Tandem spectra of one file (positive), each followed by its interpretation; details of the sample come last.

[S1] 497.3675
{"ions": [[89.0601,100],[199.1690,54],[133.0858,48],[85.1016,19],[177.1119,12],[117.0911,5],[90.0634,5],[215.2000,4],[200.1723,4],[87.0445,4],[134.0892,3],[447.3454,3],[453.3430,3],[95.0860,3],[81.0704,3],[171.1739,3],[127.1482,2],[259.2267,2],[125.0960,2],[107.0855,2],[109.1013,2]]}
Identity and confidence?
Formula candidates: C25H53O9+, score 0.67. The first would be C25H52O9 as [M+H]+. If C25H53O9+: peaks explained: 215.2000 C13H27O2+, 199.1690 C12H23O2+, 177.1119 C8H17O4+, 133.0858 C6H13O3+, 117.0911 C6H13O2+, 89.0601 C4H9O2+, 87.0445 C4H7O2+, 85.1016 C6H13+. RT = 5.1 min

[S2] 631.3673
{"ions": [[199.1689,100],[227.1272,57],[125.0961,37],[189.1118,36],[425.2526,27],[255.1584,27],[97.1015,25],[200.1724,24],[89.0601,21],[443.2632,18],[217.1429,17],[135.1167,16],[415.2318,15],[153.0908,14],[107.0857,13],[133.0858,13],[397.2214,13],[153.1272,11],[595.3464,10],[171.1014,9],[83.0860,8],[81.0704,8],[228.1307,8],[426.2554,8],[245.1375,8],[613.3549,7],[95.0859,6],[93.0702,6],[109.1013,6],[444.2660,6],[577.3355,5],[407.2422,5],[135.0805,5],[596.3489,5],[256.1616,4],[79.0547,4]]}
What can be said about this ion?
Tentative composition C32H55O12+. RT = 5.1 min.
Fragment ions: m/z 79.0547 C6H7+; m/z 81.0704 C6H9+; m/z 83.0860 C6H11+; m/z 89.0601 C4H9O2+; m/z 93.0702 C7H9+; m/z 95.0859 C7H11+; m/z 97.1015 C7H13+; m/z 107.0857 C8H11+; m/z 109.1013 C8H13+; m/z 125.0961 C8H13O+; m/z 133.0858 C6H13O3+; m/z 135.0805 C9H11O+; m/z 135.1167 C10H15+; m/z 153.0908 C9H13O2+; m/z 153.1272 C10H17O+; m/z 171.1014 C9H15O3+; m/z 189.1118 C9H17O4+; m/z 199.1689 C12H23O2+; m/z 217.1429 C11H21O4+; m/z 227.1272 C12H19O4+; m/z 245.1375 C12H21O5+; m/z 255.1584 C14H23O4+; m/z 397.2214 C21H33O7+; m/z 407.2422 C23H35O6+; m/z 415.2318 C21H35O8+; m/z 425.2526 C23H37O7+; m/z 443.2632 C23H39O8+ (C9H16O4 lost); m/z 577.3355 C32H49O9+ (3 H2O lost); m/z 595.3464 C32H51O10+ (2 H2O lost)

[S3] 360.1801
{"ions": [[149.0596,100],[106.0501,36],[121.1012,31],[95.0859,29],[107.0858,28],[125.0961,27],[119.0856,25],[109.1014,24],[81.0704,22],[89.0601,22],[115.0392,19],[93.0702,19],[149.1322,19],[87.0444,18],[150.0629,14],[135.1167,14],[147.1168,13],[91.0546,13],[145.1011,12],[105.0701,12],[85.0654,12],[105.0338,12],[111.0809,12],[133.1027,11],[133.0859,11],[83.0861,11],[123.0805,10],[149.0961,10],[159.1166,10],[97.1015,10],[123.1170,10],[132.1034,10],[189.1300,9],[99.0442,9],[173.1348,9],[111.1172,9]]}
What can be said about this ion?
Tentative composition C20H26NO5+. This scan alone may not settle the call. RT = 5.1 min.
Fragment ions: m/z 81.0704 C6H9+; m/z 83.0861 C6H11+; m/z 85.0654 C5H9O+; m/z 87.0444 C4H7O2+; m/z 91.0546 C7H7+; m/z 93.0702 C7H9+; m/z 95.0859 C7H11+; m/z 97.1015 C7H13+; m/z 99.0442 C5H7O2+; m/z 105.0338 C7H5O+; m/z 105.0701 C8H9+; m/z 107.0858 C8H11+; m/z 109.1014 C8H13+; m/z 111.0809 C7H11O+; m/z 111.1172 C8H15+; m/z 115.0392 C5H7O3+; m/z 119.0856 C9H11+; m/z 121.1012 C9H13+; m/z 123.0805 C8H11O+; m/z 123.1170 C9H15+; m/z 125.0961 C8H13O+; m/z 135.1167 C10H15+; m/z 145.1011 C11H13+; m/z 147.1168 C11H15+; m/z 149.0596 C9H9O2+; m/z 149.0961 C10H13O+; m/z 149.1322 C11H17+; m/z 159.1166 C12H15+

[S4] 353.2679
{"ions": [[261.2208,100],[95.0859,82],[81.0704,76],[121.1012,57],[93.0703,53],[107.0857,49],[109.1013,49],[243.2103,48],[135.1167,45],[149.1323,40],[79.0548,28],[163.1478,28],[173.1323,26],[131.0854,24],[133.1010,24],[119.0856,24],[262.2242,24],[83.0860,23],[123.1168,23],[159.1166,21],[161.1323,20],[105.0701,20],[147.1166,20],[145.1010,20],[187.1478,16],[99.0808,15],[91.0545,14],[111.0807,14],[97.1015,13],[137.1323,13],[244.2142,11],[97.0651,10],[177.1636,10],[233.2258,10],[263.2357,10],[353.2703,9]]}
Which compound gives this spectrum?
Tentatively the lipid MG 18:3 (C21H36O4, [M+H]+). RT = 5.1 min.
Fragment ions: m/z 79.0548 C6H7+; m/z 81.0704 C6H9+; m/z 83.0860 C6H11+; m/z 91.0545 C7H7+; m/z 93.0703 C7H9+; m/z 95.0859 C7H11+; m/z 97.0651 C6H9O+; m/z 97.1015 C7H13+; m/z 99.0808 C6H11O+; m/z 105.0701 C8H9+; m/z 107.0857 C8H11+; m/z 109.1013 C8H13+; m/z 111.0807 C7H11O+; m/z 119.0856 C9H11+; m/z 121.1012 C9H13+; m/z 123.1168 C9H15+; m/z 131.0854 C10H11+; m/z 133.1010 C10H13+; m/z 135.1167 C10H15+; m/z 137.1323 C10H17+; m/z 145.1010 C11H13+; m/z 147.1166 C11H15+; m/z 149.1323 C11H17+; m/z 159.1166 C12H15+ (C9H22O4 lost); m/z 161.1323 C12H17+ (C9H20O4 lost); m/z 163.1478 C12H19+ (C9H18O4 lost); m/z 173.1323 C13H17+ (C8H20O4 lost); m/z 177.1636 C13H21+ (C8H16O4 lost); m/z 187.1478 C14H19+ (C7H18O4 lost); m/z 233.2258 C17H29+ (C4H8O4 lost); m/z 243.2103 C18H27+ (C3H10O4 lost); m/z 261.2208 C18H29O+ (C3H8O3 lost); m/z 353.2703 C21H37O4+ precursor

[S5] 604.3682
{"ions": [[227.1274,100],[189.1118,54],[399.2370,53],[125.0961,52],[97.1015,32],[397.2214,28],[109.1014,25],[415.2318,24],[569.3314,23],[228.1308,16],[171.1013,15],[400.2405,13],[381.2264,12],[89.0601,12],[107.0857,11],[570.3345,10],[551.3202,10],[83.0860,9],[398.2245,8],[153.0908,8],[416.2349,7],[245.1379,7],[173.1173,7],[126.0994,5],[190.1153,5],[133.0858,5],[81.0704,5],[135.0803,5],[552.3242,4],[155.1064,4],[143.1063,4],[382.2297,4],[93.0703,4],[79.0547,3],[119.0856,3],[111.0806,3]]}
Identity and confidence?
Tentative composition C30H54NO11+. RT = 5.1 min.
Fragment ions: m/z 81.0704 C6H9+; m/z 83.0860 C6H11+; m/z 89.0601 C4H9O2+; m/z 97.1015 C7H13+; m/z 107.0857 C8H11+; m/z 109.1014 C8H13+; m/z 125.0961 C8H13O+; m/z 133.0858 C6H13O3+; m/z 135.0803 C9H11O+; m/z 153.0908 C9H13O2+; m/z 155.1064 C9H15O2+; m/z 171.1013 C9H15O3+; m/z 173.1173 C9H17O3+; m/z 189.1118 C9H17O4+; m/z 227.1274 C12H19O4+; m/z 245.1379 C12H21O5+; m/z 381.2264 C21H33O6+; m/z 397.2214 C21H33O7+; m/z 399.2370 C21H35O7+; m/z 415.2318 C21H35O8+ (C9H19NO3 lost); m/z 551.3202 C30H47O9+ (2 H2O + NH3 lost); m/z 569.3314 C30H49O10+ (H2O + NH3 lost)

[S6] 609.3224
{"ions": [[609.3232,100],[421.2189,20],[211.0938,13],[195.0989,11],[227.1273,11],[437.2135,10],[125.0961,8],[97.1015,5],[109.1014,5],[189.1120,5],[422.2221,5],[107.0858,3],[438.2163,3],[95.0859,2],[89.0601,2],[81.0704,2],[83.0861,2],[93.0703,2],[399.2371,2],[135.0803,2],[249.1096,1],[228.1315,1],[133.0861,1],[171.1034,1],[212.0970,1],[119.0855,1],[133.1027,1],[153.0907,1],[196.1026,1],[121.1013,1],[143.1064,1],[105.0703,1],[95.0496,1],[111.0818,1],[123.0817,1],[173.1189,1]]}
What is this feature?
Tentative composition C30H50NaO11+. RT = 5.1 min.
Fragment ions: m/z 81.0704 C6H9+; m/z 83.0861 C6H11+; m/z 89.0601 C4H9O2+; m/z 93.0703 C7H9+; m/z 95.0496 C6H7O+; m/z 95.0859 C7H11+; m/z 97.1015 C7H13+; m/z 105.0703 C8H9+; m/z 107.0858 C8H11+; m/z 109.1014 C8H13+; m/z 119.0855 C9H11+; m/z 121.1013 C9H13+; m/z 125.0961 C8H13O+; m/z 133.0861 C6H13O3+; m/z 135.0803 C9H11O+; m/z 143.1064 C8H15O2+; m/z 153.0907 C9H13O2+; m/z 189.1120 C9H17O4+; m/z 195.0989 C9H16NaO3+; m/z 211.0938 C9H16NaO4+; m/z 227.1273 C12H19O4+; m/z 249.1096 C12H18NaO4+; m/z 399.2371 C21H35O7+; m/z 421.2189 C21H34NaO7+ (C9H16O4 lost); m/z 437.2135 C21H34NaO8+ (C9H16O3 lost); m/z 609.3232 C30H50NaO11+ precursor

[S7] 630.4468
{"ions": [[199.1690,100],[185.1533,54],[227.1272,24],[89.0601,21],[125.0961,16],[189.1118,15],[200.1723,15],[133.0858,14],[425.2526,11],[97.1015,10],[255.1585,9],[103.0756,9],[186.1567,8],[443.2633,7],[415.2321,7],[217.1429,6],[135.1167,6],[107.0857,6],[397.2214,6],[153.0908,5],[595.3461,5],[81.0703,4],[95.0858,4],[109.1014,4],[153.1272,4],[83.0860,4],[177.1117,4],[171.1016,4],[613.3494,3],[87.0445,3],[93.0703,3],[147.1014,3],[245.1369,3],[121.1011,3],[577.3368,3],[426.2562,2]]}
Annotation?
By mass alone: 135.1167 C10H15+, 133.0858 C6H13O3+, 125.0961 C8H13O+, 107.0857 C8H11+, 103.0756 C5H11O2+, 97.1015 C7H13+, 89.0601 C4H9O2+. RT = 5.1 min

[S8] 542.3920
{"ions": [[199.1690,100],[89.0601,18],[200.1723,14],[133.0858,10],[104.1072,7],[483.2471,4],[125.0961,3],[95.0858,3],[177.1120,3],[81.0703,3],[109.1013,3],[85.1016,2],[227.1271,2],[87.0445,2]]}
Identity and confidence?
Likely CCCCCCCCCC(=O)OCCOCCOCCOCCOCCOCCOCCOCCO (C26H52O10, [M+NH4]+). RT = 5.1 min.
Fragment ions: m/z 89.0601 C4H9O2+ (*CCOCCO); m/z 133.0858 C6H13O3+ (*CCOCCOCCO); m/z 199.1690 C12H23O2+ (*CCOC(=O)CCCCCCCCC)
Chance of each structure for C26H52O10 [M+NH4]+: CCCCCCCCCC(=O)OCCOCCOCCOCCOCCOCCOCCOCCO: 0.70; not listed: 0.30

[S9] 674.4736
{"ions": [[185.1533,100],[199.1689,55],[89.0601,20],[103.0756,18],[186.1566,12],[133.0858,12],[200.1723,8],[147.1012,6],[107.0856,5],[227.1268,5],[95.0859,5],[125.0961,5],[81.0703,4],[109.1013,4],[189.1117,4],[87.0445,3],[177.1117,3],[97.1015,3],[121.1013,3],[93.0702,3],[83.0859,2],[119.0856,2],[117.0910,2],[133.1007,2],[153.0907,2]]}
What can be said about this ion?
Tentative composition C36H69NO8P+. The call may need more than this one scan. RT = 5.1 min.
Fragment ions: m/z 81.0703 C6H9+; m/z 95.0859 C7H11+; m/z 103.0756 C5H11O2+; m/z 107.0856 C8H11+; m/z 125.0961 C8H13O+; m/z 147.1012 C7H15O3+; m/z 185.1533 C11H21O2+; m/z 199.1689 C12H23O2+; m/z 227.1268 C12H19O4+

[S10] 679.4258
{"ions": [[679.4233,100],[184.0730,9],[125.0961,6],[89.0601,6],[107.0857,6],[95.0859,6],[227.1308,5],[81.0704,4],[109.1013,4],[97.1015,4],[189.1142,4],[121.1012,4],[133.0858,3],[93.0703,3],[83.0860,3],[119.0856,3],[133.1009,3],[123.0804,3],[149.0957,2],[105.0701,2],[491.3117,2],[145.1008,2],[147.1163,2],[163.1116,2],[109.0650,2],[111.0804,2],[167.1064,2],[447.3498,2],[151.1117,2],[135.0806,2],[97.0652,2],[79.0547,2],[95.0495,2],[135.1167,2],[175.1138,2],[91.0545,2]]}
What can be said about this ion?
By mass alone: 163.1116 C11H15O+, 151.1117 C10H15O+, 147.1163 C11H15+, 145.1008 C11H13+, 135.1167 C10H15+, 135.0806 C9H11O+, 133.1009 C10H13+, 133.0858 C6H13O3+, 125.0961 C8H13O+, 123.0804 C8H11O+, 121.1012 C9H13+, 119.0856 C9H11+, 111.0804 C7H11O+, 109.1013 C8H13+, 109.0650 C7H9O+, 107.0857 C8H11+, 105.0701 C8H9+, 97.1015 C7H13+, 97.0652 C6H9O+, 95.0859 C7H11+, 95.0495 C6H7O+, 93.0703 C7H9+, 91.0545 C7H7+, 89.0601 C4H9O2+, 83.0860 C6H11+, 81.0704 C6H9+, 79.0547 C6H7+. RT = 5.1 min

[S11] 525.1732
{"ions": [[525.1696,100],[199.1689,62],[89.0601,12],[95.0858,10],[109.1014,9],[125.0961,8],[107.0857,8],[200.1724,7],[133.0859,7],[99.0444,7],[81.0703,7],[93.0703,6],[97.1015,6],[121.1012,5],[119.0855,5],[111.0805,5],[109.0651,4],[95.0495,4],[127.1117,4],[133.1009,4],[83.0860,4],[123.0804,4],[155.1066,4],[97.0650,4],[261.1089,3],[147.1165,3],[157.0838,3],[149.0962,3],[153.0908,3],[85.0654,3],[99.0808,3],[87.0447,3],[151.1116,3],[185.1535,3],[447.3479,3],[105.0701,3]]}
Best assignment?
Formula candidates: C21H34O13P+, score 0.39; C28H29O10+, score 0.14; C26H30NaO10+, score 0.08. By mass alone: 155.1066 C9H15O2+, 149.0962 C10H13O+, 147.1165 C11H15+, 133.1009 C10H13+, 133.0859 C6H13O3+, 127.1117 C8H15O+, 125.0961 C8H13O+, 123.0804 C8H11O+, 121.1012 C9H13+, 119.0855 C9H11+, 111.0805 C7H11O+, 109.1014 C8H13+, 109.0651 C7H9O+, 107.0857 C8H11+, 99.0808 C6H11O+, 99.0444 C5H7O2+, 97.1015 C7H13+, 97.0650 C6H9O+, 95.0858 C7H11+, 95.0495 C6H7O+, 93.0703 C7H9+, 89.0601 C4H9O2+, 85.0654 C5H9O+, 83.0860 C6H11+, 81.0703 C6H9+. RT = 5.1 min

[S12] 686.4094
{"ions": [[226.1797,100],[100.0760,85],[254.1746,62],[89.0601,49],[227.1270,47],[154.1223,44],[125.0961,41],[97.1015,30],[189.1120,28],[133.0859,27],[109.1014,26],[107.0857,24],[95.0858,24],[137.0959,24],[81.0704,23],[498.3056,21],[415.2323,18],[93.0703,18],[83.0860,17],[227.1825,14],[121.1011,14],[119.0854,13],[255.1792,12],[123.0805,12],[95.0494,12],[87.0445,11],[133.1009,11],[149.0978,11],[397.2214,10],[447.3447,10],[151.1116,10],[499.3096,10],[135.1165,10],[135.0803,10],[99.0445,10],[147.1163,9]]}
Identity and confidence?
Formula candidates: C35H60NO12+, score 0.60. If C35H60NO12+: main product ions: 498.3056 C26H44NO8+, 415.2323 C21H35O8+, 397.2214 C21H33O7+, 254.1746 C14H24NO3+, 227.1270 C12H19O4+, 226.1797 C13H24NO2+, 189.1120 C9H17O4+, 154.1223 C9H16NO+, 151.1116 C10H15O+, 147.1163 C11H15+, 137.0959 C9H13O+, 135.1165 C10H15+, 135.0803 C9H11O+, 133.1009 C10H13+, 133.0859 C6H13O3+, 125.0961 C8H13O+, 123.0805 C8H11O+, 121.1011 C9H13+, 119.0854 C9H11+, 109.1014 C8H13+, 107.0857 C8H11+, 99.0445 C5H7O2+, 97.1015 C7H13+, 95.0858 C7H11+, 95.0494 C6H7O+, 93.0703 C7H9+, 89.0601 C4H9O2+, 87.0445 C4H7O2+, 83.0860 C6H11+, 81.0704 C6H9+. RT = 5.1 min

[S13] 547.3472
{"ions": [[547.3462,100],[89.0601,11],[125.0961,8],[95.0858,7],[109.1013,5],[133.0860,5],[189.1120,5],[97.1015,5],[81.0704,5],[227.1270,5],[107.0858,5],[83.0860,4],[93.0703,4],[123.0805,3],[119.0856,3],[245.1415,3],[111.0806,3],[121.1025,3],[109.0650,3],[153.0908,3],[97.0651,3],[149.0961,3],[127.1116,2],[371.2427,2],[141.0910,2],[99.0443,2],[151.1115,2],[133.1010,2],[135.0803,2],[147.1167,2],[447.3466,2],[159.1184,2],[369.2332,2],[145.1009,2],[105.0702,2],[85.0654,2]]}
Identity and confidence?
Tentative composition C26H52NaO10+. This ion alone may not settle the call. RT = 5.1 min.
Fragment ions: m/z 81.0704 C6H9+; m/z 83.0860 C6H11+; m/z 85.0654 C5H9O+; m/z 89.0601 C4H9O2+; m/z 93.0703 C7H9+; m/z 95.0858 C7H11+; m/z 97.0651 C6H9O+; m/z 97.1015 C7H13+; m/z 99.0443 C5H7O2+; m/z 105.0702 C8H9+; m/z 107.0858 C8H11+; m/z 109.0650 C7H9O+; m/z 109.1013 C8H13+; m/z 111.0806 C7H11O+; m/z 119.0856 C9H11+; m/z 123.0805 C8H11O+; m/z 125.0961 C8H13O+; m/z 127.1116 C8H15O+; m/z 133.0860 C6H13O3+; m/z 133.1010 C10H13+; m/z 135.0803 C9H11O+; m/z 141.0910 C8H13O2+; m/z 145.1009 C11H13+; m/z 147.1167 C11H15+; m/z 149.0961 C10H13O+; m/z 151.1115 C10H15O+; m/z 153.0908 C9H13O2+; m/z 189.1120 C9H17O4+; m/z 227.1270 C12H19O4+; m/z 547.3462 C26H52NaO10+ precursor

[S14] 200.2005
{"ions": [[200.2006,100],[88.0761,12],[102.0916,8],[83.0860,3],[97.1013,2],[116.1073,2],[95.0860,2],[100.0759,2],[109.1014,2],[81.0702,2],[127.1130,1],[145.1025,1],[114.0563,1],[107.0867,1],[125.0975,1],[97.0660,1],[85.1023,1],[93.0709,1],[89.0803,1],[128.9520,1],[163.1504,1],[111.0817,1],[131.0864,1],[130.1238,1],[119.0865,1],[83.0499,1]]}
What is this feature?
Likely Dodecanamide, CCCCCCCCCCCC(N)=O or a close isomer (C12H25NO, [M+H]+). RT = 5.1 min.
Fragment ions: m/z 81.0702 C6H9+ (C6H17NO lost); m/z 83.0499 C5H7O+ (C7H19N lost); m/z 83.0860 C6H11+ (C6H15NO lost); m/z 88.0761 C4H10NO+ (C8H16 lost); m/z 95.0860 C7H11+ (C5H15NO lost); m/z 97.1013 C7H13+ (C5H13NO lost); m/z 100.0759 C5H10NO+ (C7H16 lost); m/z 102.0916 C5H12NO+ (C7H14 lost); m/z 109.1014 C8H13+ (C4H13NO lost); m/z 116.1073 C6H14NO+ (C6H12 lost); m/z 200.2006 C12H26NO+ precursor
Chance of each structure for C12H25NO [M+H]+: Dodecanamide, CCCCCCCCCCCC(N)=O: 0.73; not listed: 0.27

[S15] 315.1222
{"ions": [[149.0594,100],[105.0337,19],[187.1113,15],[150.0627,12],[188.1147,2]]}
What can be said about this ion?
Likely Diethylene glycol dibenzoate, O=C(OCCOCCOC(=O)c1ccccc1)c1ccccc1 or a close isomer (C18H18O5, [M+H]+). RT = 5.1 min.
Fragment ions: m/z 105.0337 C7H5O+; m/z 149.0594 C9H9O2+ (C9H10O3 lost); m/z 187.1113 C13H15O+ (C5H4O4 lost)
Chance of each structure for C18H18O5 [M+H]+: Diethylene glycol dibenzoate, O=C(OCCOCCOC(=O)c1ccccc1)c1ccccc1: 0.42; not listed: 0.58

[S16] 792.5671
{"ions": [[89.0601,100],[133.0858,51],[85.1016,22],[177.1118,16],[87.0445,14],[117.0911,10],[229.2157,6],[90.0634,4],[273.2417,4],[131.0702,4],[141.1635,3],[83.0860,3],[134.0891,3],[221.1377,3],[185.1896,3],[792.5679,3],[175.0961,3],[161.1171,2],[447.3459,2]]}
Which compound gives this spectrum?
[M+NH4]+ of C38H78O15; a weak lead is CCCCCCCCCCOCCOCCOCCOCCOCCOCCOCCOCCOCCOCCOCCOCCOCCOCCO or something close to it. RT = 5.2 min.
Fragment ions: m/z 85.1016 C6H13+; m/z 87.0445 C4H7O2+; m/z 89.0601 C4H9O2+; m/z 117.0911 C6H13O2+; m/z 131.0702 C6H11O3+; m/z 133.0858 C6H13O3+; m/z 177.1118 C8H17O4+; m/z 229.2157 C14H29O2+; m/z 273.2417 C16H33O3+; m/z 792.5679 C38H82NO15+ precursor
Chance of each structure for C38H78O15 [M+NH4]+: CCCCCCCCCCOCCOCCOCCOCCOCCOCCOCCOCCOCCOCCOCCOCCOCCOCCO: 0.69; not listed: 0.31

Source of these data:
Listed for the study as a whole: Homo sapiens, environmental samples
Acquired on: Orbitrap (Q-Exactive)
Study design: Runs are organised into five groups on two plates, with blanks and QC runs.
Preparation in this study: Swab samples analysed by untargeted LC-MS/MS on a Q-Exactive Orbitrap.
Material: swab
